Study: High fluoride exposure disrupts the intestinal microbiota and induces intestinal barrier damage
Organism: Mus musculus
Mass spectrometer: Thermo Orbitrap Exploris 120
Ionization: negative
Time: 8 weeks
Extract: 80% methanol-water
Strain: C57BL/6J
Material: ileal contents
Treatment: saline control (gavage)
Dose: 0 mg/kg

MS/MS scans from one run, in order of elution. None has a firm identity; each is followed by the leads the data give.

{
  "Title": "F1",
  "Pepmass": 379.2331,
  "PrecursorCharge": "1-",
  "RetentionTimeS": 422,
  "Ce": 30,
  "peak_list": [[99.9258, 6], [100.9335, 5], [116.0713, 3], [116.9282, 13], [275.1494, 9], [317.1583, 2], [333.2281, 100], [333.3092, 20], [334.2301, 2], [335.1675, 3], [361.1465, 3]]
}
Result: Ion formula probably C18H35O8-. This ion alone may not settle the call.
Annotated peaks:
  333.2281 C17H33O6- (CH2O2 lost)
  275.1494 C13H23O6- (C5H12O2 lost)

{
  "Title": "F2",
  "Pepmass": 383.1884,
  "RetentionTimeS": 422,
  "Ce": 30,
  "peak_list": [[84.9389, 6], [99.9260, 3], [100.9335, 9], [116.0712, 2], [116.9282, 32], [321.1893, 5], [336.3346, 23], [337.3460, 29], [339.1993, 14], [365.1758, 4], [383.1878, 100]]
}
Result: Mass differences fit CO2 to 339.1993. No formula scored well. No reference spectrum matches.

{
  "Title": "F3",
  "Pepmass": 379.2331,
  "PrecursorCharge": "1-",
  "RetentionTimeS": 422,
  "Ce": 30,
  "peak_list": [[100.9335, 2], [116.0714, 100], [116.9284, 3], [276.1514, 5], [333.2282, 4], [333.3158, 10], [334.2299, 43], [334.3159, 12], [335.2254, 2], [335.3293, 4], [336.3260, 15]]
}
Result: Ion formula probably C18H35O8-. This ion alone may not settle the call. Some main peaks are unassigned, so the spectrum may be mixed.
